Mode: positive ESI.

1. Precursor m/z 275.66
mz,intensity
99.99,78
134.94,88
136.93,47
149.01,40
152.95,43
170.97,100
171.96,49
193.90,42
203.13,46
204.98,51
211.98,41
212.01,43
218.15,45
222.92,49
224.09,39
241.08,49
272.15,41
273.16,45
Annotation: Likely inorganic or metal-containing ion. Observed at 457 s.

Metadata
Species: Homo sapiens
Instrument: maXis
Sample: method: Bruker maXis qTOF, positive mode, LC-MS/MS; material: sputum; clinical group: cystic fibrosis; extract: ethyl acetate then methanol
Dataset: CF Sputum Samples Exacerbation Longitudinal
Keywords: cystic fibrosis, sputum
Accession: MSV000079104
